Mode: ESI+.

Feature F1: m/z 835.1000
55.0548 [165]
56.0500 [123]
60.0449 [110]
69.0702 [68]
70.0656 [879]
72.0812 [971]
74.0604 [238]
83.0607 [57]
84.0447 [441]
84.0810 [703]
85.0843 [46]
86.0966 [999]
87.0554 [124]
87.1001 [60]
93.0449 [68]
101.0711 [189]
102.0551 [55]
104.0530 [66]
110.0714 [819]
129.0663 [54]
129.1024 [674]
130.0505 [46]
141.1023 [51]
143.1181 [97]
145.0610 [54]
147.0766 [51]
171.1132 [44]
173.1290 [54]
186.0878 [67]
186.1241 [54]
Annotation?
By mass alone: 173.1290 C8H17N2O2+, 147.0766 C5H11N2O3+, 145.0610 C5H9N2O3+, 143.1181 C7H15N2O+, 141.1023 C7H13N2O+, 129.1024 C6H13N2O+, 129.0663 C5H9N2O2+, 110.0714 C5H8N3+, 102.0551 C4H8NO2+, 101.0711 C4H9N2O+, 93.0449 C5H5N2+, 87.0554 C3H7N2O+, 86.0966 C5H12N+, 84.0810 C5H10N+, 84.0447 C4H6NO+, 83.0607 C4H7N2+, 74.0604 C3H8NO+, 72.0812 C4H10N+, 70.0656 C4H8N+, 69.0702 C5H9+, 60.0449 C2H6NO+, 56.0500 C3H6N+, 55.0548 C4H7+. tR 213 s.

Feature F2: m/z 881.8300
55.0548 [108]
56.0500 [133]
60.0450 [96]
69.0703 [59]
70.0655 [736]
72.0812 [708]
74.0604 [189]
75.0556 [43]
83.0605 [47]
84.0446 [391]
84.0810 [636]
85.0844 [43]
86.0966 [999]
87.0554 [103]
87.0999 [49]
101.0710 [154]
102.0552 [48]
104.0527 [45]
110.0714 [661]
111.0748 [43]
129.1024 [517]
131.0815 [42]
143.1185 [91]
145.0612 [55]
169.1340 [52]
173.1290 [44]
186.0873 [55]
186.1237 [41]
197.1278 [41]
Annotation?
By mass alone: 169.1340 C9H17N2O+, 145.0612 C5H9N2O3+, 143.1185 C7H15N2O+, 129.1024 C6H13N2O+, 110.0714 C5H8N3+, 101.0710 C4H9N2O+, 87.0554 C3H7N2O+, 86.0966 C5H12N+, 84.0810 C5H10N+, 84.0446 C4H6NO+, 74.0604 C3H8NO+, 72.0812 C4H10N+, 70.0655 C4H8N+, 69.0703 C5H9+, 60.0450 C2H6NO+, 56.0500 C3H6N+, 55.0548 C4H7+. tR 219 s.

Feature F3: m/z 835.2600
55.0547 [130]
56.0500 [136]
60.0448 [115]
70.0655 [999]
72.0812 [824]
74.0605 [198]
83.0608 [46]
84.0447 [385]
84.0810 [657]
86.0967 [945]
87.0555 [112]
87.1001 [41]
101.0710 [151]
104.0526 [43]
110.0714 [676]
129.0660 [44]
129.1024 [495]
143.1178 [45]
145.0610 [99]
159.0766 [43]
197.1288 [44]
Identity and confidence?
By mass alone: 145.0610 C5H9N2O3+, 129.1024 C6H13N2O+, 110.0714 C5H8N3+, 101.0710 C4H9N2O+, 87.0555 C3H7N2O+, 86.0967 C5H12N+, 84.0810 C5H10N+, 84.0447 C4H6NO+, 74.0605 C3H8NO+, 72.0812 C4H10N+, 70.0655 C4H8N+, 60.0448 C2H6NO+, 56.0500 C3H6N+, 55.0547 C4H7+. tR 221 s.

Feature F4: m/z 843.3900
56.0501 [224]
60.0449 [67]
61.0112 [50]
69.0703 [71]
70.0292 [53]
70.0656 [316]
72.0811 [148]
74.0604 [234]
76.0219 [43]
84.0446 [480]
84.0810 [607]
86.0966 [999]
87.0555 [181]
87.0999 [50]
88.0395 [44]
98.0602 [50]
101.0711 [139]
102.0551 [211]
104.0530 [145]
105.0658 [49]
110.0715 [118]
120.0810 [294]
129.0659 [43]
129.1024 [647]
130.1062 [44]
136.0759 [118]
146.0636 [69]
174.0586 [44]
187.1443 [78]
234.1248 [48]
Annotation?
By mass alone: 136.0759 C8H10NO+, 129.1024 C6H13N2O+, 120.0810 C8H10N+, 110.0715 C5H8N3+, 102.0551 C4H8NO2+, 101.0711 C4H9N2O+, 98.0602 C5H8NO+, 87.0555 C3H7N2O+, 86.0966 C5H12N+, 84.0810 C5H10N+, 84.0446 C4H6NO+, 74.0604 C3H8NO+, 72.0811 C4H10N+, 70.0656 C4H8N+, 70.0292 C3H4NO+, 69.0703 C5H9+, 60.0449 C2H6NO+, 56.0501 C3H6N+. tR 239 s.

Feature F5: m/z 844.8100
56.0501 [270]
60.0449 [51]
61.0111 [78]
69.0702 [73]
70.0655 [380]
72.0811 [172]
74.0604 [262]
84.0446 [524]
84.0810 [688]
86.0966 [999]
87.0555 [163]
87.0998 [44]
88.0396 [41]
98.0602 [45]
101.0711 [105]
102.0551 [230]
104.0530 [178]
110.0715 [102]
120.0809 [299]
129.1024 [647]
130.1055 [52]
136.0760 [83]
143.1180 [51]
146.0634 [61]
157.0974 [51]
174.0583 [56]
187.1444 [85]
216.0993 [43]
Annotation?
By mass alone: 157.0974 C7H13N2O2+, 143.1180 C7H15N2O+, 136.0760 C8H10NO+, 129.1024 C6H13N2O+, 120.0809 C8H10N+, 110.0715 C5H8N3+, 102.0551 C4H8NO2+, 101.0711 C4H9N2O+, 87.0555 C3H7N2O+, 86.0966 C5H12N+, 84.0810 C5H10N+, 84.0446 C4H6NO+, 74.0604 C3H8NO+, 72.0811 C4H10N+, 70.0655 C4H8N+, 69.0702 C5H9+, 60.0449 C2H6NO+, 56.0501 C3H6N+. tR 240 s.

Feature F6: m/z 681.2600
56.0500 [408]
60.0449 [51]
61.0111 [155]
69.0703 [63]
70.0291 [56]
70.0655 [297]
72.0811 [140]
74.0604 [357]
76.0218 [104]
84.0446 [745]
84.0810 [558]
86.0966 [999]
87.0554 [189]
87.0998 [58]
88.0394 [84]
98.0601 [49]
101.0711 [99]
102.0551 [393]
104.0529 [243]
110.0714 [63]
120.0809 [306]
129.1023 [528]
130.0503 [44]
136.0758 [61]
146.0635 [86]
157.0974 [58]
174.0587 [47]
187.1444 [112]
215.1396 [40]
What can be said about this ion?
By mass alone: 157.0974 C7H13N2O2+, 136.0758 C8H10NO+, 129.1023 C6H13N2O+, 120.0809 C8H10N+, 110.0714 C5H8N3+, 102.0551 C4H8NO2+, 101.0711 C4H9N2O+, 88.0394 C3H6NO2+, 87.0554 C3H7N2O+, 86.0966 C5H12N+, 84.0810 C5H10N+, 84.0446 C4H6NO+, 74.0604 C3H8NO+, 72.0811 C4H10N+, 70.0655 C4H8N+, 70.0291 C3H4NO+, 69.0703 C5H9+, 60.0449 C2H6NO+, 56.0500 C3H6N+. tR 241 s.

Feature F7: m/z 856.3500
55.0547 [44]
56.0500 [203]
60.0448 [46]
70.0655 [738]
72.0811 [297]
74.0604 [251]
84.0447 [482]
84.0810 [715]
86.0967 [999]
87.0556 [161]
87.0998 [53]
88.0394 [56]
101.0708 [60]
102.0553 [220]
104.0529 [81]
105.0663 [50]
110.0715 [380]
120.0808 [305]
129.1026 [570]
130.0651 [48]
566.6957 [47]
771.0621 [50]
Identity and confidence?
By mass alone: 129.1026 C6H13N2O+, 120.0808 C8H10N+, 110.0715 C5H8N3+, 105.0663 C3H9N2O2+, 102.0553 C4H8NO2+, 101.0708 C4H9N2O+, 88.0394 C3H6NO2+, 87.0556 C3H7N2O+, 86.0967 C5H12N+, 84.0810 C5H10N+, 84.0447 C4H6NO+, 74.0604 C3H8NO+, 72.0811 C4H10N+, 70.0655 C4H8N+, 56.0500 C3H6N+. tR 247 s.

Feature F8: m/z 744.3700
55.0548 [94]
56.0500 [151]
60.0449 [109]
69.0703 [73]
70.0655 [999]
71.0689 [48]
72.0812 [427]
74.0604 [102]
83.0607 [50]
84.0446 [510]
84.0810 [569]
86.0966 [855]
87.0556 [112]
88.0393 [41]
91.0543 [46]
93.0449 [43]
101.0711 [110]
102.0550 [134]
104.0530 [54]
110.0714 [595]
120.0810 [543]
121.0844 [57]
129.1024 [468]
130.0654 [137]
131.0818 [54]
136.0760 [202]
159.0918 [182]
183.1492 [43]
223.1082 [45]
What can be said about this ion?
By mass alone: 159.0918 C10H11N2+, 136.0760 C8H10NO+, 131.0818 C5H11N2O2+, 130.0654 C9H8N+, 129.1024 C6H13N2O+, 120.0810 C8H10N+, 110.0714 C5H8N3+, 102.0550 C4H8NO2+, 101.0711 C4H9N2O+, 87.0556 C3H7N2O+, 86.0966 C5H12N+, 84.0810 C5H10N+, 84.0446 C4H6NO+, 83.0607 C4H7N2+, 74.0604 C3H8NO+, 72.0812 C4H10N+, 70.0655 C4H8N+, 69.0703 C5H9+, 60.0449 C2H6NO+, 56.0500 C3H6N+, 55.0548 C4H7+. Candidate ion formulas, none certain: C38H54N3O12+ (score 0.13, explains 100%). tR 271 s.

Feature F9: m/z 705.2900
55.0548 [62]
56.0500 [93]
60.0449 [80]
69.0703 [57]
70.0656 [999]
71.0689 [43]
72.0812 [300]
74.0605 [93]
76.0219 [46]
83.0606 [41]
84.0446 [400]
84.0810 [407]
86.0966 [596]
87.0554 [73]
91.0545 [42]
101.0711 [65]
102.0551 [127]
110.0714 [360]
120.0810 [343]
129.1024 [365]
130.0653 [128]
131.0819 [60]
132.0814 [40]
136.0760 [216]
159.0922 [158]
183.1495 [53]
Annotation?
By mass alone: 159.0922 C10H11N2+, 136.0760 C8H10NO+, 131.0819 C5H11N2O2+, 130.0653 C9H8N+, 129.1024 C6H13N2O+, 120.0810 C8H10N+, 110.0714 C5H8N3+, 102.0551 C4H8NO2+, 101.0711 C4H9N2O+, 87.0554 C3H7N2O+, 86.0966 C5H12N+, 84.0810 C5H10N+, 84.0446 C4H6NO+, 74.0605 C3H8NO+, 72.0812 C4H10N+, 70.0656 C4H8N+, 69.0703 C5H9+, 60.0449 C2H6NO+, 56.0500 C3H6N+, 55.0548 C4H7+. tR 272 s.

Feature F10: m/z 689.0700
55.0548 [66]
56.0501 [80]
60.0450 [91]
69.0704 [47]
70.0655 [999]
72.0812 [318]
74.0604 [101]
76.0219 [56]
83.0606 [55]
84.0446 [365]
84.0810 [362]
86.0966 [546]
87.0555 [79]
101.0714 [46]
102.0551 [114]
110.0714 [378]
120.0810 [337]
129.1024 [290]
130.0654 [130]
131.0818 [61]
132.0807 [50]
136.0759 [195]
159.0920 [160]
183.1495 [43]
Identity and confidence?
By mass alone: 159.0920 C10H11N2+, 136.0759 C8H10NO+, 132.0807 C9H10N+, 131.0818 C5H11N2O2+, 130.0654 C9H8N+, 129.1024 C6H13N2O+, 120.0810 C8H10N+, 110.0714 C5H8N3+, 102.0551 C4H8NO2+, 87.0555 C3H7N2O+, 86.0966 C5H12N+, 84.0810 C5H10N+, 84.0446 C4H6NO+, 83.0606 C4H7N2+, 74.0604 C3H8NO+, 72.0812 C4H10N+, 70.0655 C4H8N+, 60.0450 C2H6NO+, 56.0501 C3H6N+, 55.0548 C4H7+. tR 273 s.

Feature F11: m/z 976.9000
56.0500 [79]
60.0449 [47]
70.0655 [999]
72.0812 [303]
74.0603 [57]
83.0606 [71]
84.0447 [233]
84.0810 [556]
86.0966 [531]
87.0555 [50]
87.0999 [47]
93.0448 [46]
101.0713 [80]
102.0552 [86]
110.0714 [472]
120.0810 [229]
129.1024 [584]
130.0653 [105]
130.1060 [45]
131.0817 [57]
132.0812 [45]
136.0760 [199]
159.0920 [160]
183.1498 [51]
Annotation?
By mass alone: 159.0920 C10H11N2+, 136.0760 C8H10NO+, 131.0817 C5H11N2O2+, 130.0653 C9H8N+, 129.1024 C6H13N2O+, 120.0810 C8H10N+, 110.0714 C5H8N3+, 102.0552 C4H8NO2+, 101.0713 C4H9N2O+, 87.0555 C3H7N2O+, 86.0966 C5H12N+, 84.0810 C5H10N+, 84.0447 C4H6NO+, 83.0606 C4H7N2+, 74.0603 C3H8NO+, 72.0812 C4H10N+, 70.0655 C4H8N+, 56.0500 C3H6N+. tR 274 s.

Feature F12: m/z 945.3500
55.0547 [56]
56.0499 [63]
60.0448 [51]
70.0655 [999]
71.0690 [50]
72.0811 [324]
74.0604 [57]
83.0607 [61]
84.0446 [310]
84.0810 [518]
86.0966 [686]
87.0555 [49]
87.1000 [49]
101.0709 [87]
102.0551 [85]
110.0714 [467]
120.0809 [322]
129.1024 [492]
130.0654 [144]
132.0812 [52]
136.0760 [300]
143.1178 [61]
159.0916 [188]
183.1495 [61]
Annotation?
By mass alone: 159.0916 C10H11N2+, 143.1178 C7H15N2O+, 136.0760 C8H10NO+, 132.0812 C9H10N+, 130.0654 C9H8N+, 129.1024 C6H13N2O+, 120.0809 C8H10N+, 110.0714 C5H8N3+, 102.0551 C4H8NO2+, 101.0709 C4H9N2O+, 86.0966 C5H12N+, 84.0810 C5H10N+, 84.0446 C4H6NO+, 83.0607 C4H7N2+, 74.0604 C3H8NO+, 72.0811 C4H10N+, 70.0655 C4H8N+, 60.0448 C2H6NO+, 56.0499 C3H6N+, 55.0547 C4H7+. tR 276 s.

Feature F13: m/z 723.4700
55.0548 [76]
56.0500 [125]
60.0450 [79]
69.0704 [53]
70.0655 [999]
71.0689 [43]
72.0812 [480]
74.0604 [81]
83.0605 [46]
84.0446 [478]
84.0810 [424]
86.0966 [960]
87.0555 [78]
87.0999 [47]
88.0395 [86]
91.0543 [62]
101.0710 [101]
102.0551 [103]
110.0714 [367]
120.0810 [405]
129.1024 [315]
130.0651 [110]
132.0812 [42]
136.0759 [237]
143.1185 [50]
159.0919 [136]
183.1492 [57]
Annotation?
By mass alone: 159.0919 C10H11N2+, 136.0759 C8H10NO+, 130.0651 C9H8N+, 129.1024 C6H13N2O+, 120.0810 C8H10N+, 110.0714 C5H8N3+, 102.0551 C4H8NO2+, 101.0710 C4H9N2O+, 91.0543 C7H7+, 88.0395 C3H6NO2+, 87.0555 C3H7N2O+, 86.0966 C5H12N+, 84.0810 C5H10N+, 84.0446 C4H6NO+, 74.0604 C3H8NO+, 72.0812 C4H10N+, 70.0655 C4H8N+, 69.0704 C5H9+, 60.0450 C2H6NO+, 56.0500 C3H6N+, 55.0548 C4H7+. Candidate ion formulas, none certain: C41H63N4O7+ (score 0.09, explains 100%). tR 278 s.

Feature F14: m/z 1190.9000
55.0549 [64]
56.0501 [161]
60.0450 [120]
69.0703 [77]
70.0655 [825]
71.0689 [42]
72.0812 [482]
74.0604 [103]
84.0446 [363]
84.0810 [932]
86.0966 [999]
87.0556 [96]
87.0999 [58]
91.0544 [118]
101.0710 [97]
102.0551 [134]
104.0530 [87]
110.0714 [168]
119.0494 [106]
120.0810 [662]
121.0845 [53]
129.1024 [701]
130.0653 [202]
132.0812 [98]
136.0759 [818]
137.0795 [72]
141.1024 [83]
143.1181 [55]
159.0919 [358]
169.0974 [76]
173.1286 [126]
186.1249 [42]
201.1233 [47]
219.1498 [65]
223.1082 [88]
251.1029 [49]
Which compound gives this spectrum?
By mass alone: 173.1286 C8H17N2O2+, 169.0974 C8H13N2O2+, 159.0919 C10H11N2+, 143.1181 C7H15N2O+, 141.1024 C7H13N2O+, 136.0759 C8H10NO+, 132.0812 C9H10N+, 130.0653 C9H8N+, 129.1024 C6H13N2O+, 120.0810 C8H10N+, 110.0714 C5H8N3+, 102.0551 C4H8NO2+, 101.0710 C4H9N2O+, 91.0544 C7H7+, 87.0556 C3H7N2O+, 86.0966 C5H12N+, 84.0810 C5H10N+, 84.0446 C4H6NO+, 74.0604 C3H8NO+, 72.0812 C4H10N+, 70.0655 C4H8N+, 69.0703 C5H9+, 60.0450 C2H6NO+, 56.0501 C3H6N+, 55.0549 C4H7+. tR 280 s.

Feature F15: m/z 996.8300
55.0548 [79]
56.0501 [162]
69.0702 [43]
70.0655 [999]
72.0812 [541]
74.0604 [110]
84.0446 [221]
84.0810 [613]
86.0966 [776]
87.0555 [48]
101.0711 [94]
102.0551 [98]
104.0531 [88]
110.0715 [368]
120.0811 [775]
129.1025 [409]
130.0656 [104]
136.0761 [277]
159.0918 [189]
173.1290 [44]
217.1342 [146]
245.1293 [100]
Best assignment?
By mass alone: 159.0918 C10H11N2+, 136.0761 C8H10NO+, 130.0656 C9H8N+, 129.1025 C6H13N2O+, 120.0811 C8H10N+, 110.0715 C5H8N3+, 102.0551 C4H8NO2+, 101.0711 C4H9N2O+, 86.0966 C5H12N+, 84.0810 C5H10N+, 84.0446 C4H6NO+, 74.0604 C3H8NO+, 72.0812 C4H10N+, 70.0655 C4H8N+, 56.0501 C3H6N+, 55.0548 C4H7+. tR 287 s.

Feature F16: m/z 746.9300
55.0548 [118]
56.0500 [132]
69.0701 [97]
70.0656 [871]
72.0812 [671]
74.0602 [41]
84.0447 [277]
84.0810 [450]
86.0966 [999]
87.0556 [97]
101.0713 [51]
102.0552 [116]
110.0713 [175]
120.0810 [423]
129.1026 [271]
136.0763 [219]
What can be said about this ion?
By mass alone: 136.0763 C8H10NO+, 129.1026 C6H13N2O+, 120.0810 C8H10N+, 110.0713 C5H8N3+, 102.0552 C4H8NO2+, 101.0713 C4H9N2O+, 87.0556 C3H7N2O+, 86.0966 C5H12N+, 84.0810 C5H10N+, 84.0447 C4H6NO+, 72.0812 C4H10N+, 70.0656 C4H8N+, 69.0701 C5H9+, 56.0500 C3H6N+, 55.0548 C4H7+. tR 287 s.

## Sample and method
Source: Mus musculus
Mass spectrometer: Q Exactive
Run details: method: reverse phase C18, positive ESI, Q Exactive; material: liver; extract: methanol-water (1:1)
Study: ABX 3D Mouse Plates 1-16
MassIVE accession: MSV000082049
